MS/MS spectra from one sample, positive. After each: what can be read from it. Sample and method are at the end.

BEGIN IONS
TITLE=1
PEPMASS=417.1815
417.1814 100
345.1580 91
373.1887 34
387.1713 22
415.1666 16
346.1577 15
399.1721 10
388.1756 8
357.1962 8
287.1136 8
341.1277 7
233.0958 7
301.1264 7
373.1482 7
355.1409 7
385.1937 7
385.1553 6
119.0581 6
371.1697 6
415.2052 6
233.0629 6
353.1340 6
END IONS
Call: C25H25N2O4+; most likely C25H24N2O4 as [M+H]+. No structure assigned. Elutes at 2.2 min.

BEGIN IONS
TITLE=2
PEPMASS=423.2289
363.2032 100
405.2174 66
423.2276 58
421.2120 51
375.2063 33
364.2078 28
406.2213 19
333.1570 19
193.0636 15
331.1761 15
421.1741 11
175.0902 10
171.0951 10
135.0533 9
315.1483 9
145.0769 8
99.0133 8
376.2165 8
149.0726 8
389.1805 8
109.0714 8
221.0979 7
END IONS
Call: C25H31N2O4+; most likely C25H30N2O4 as [M+H]+. No structure assigned. Elutes at 2.6 min.

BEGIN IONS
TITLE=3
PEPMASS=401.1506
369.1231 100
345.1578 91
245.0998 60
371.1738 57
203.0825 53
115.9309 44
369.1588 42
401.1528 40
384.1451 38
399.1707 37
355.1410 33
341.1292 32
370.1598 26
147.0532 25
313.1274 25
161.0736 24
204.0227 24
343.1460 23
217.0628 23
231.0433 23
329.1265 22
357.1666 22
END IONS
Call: Tentative composition C24H21N2O4+. Elutes at 2.7 min.

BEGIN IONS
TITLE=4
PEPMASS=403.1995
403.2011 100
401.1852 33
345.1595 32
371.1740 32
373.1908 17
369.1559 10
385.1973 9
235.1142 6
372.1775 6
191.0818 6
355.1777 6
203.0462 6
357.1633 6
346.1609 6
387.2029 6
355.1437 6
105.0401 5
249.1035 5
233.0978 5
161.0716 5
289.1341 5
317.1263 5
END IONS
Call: No formula scored well. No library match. Elutes at 3.0 min.

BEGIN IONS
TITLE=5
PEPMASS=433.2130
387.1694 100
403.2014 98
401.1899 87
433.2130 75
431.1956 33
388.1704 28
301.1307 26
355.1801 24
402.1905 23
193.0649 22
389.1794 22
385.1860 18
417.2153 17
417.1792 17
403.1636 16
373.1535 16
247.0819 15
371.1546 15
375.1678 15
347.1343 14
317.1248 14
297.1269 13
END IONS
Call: Precursor loses CH2O to 403.2014, C2H6O to 387.1694. No formula scored well. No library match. Elutes at 3.0 min.

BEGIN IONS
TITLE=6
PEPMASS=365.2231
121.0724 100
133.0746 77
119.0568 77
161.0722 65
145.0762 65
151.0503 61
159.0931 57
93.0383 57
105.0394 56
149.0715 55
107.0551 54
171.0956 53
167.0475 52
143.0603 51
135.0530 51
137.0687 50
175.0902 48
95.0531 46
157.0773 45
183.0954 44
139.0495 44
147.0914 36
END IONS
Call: Low-mass fragments fit 147.0914 C9H11N2+, 145.0762 C9H9N2+, 143.0603 C9H7N2+. No formula scored well. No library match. Elutes at 3.8 min.

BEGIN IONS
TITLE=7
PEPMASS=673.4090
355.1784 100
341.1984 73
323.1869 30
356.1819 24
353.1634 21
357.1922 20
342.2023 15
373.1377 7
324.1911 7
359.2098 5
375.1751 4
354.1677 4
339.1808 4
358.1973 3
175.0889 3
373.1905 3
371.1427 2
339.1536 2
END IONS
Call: Tentative composition C40H58NaO7+. Another ion of the same compound would help confirm this. Elutes at 4.1 min.

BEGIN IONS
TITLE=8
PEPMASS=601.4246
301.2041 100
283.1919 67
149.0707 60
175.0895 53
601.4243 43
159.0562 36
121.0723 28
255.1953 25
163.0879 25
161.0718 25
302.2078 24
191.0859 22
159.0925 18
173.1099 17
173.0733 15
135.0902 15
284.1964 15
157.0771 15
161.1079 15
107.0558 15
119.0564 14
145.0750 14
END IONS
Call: Low-mass fragments fit 161.1079 C10H13N2+. No formula scored well. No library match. Elutes at 4.2 min.

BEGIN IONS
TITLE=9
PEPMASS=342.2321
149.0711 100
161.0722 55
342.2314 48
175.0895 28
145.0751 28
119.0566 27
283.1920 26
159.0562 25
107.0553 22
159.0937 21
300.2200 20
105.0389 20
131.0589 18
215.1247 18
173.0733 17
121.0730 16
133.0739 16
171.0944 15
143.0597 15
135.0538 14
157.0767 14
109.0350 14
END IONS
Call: Precursor loses C2H2O to 300.2200. No formula scored well. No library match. Elutes at 4.2 min.

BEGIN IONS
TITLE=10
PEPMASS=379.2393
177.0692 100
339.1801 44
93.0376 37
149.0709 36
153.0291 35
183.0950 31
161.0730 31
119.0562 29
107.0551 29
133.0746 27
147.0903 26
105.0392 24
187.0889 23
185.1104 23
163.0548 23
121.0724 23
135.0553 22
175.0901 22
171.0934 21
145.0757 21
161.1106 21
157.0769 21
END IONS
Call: Low-mass fragments fit 163.0548 C13H7+, 153.0291 C6H5N2O3+, 145.0757 C9H9N2+. No formula scored well. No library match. Elutes at 4.5 min.

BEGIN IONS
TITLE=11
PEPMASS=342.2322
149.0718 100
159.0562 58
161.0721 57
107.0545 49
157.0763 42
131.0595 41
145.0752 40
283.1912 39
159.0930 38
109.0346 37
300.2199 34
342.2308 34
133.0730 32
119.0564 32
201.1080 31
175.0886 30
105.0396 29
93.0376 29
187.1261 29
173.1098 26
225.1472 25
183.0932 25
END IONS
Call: Precursor loses C2H2O to 300.2199. No formula scored well. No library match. Elutes at 4.8 min.

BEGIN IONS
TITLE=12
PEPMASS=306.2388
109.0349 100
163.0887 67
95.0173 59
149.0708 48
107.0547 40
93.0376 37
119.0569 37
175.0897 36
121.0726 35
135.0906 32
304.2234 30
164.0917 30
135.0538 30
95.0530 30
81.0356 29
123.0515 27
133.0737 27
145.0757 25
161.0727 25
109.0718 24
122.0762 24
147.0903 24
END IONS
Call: No formula scored well. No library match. Elutes at 6.0 min.

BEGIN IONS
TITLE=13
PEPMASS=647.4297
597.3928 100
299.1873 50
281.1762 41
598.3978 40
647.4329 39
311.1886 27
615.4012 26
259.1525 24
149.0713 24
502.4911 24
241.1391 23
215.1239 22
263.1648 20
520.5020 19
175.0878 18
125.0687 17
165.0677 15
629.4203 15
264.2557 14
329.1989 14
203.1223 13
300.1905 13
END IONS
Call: Precursor loses CH4O to 615.4012. No formula scored well. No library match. Elutes at 7.6 min.

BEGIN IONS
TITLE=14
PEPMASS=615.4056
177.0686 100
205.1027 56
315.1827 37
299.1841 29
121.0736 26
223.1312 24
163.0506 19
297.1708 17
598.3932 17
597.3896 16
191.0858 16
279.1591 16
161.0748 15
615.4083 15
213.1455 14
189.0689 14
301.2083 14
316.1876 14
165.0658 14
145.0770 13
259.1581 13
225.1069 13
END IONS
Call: No formula scored well. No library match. Elutes at 7.9 min.

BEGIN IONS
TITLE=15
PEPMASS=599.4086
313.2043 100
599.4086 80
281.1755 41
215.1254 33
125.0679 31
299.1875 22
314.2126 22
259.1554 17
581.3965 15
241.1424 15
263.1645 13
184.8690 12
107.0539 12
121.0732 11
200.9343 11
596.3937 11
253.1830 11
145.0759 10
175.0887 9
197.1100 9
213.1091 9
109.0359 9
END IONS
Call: Precursor loses H2O to 581.3965. Low-mass fragments fit 145.0759 C9H9N2+. No formula scored well. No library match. Elutes at 9.3 min.

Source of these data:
Instrument: maXis
Preparation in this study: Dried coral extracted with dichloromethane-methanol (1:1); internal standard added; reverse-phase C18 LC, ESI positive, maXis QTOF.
Extract: dichloromethane-methanol (1:1)
Method: C18 reverse phase, ESI positive, maXis
Run type: standard
Project: Sarcophyton coral samples from Palau
Accession: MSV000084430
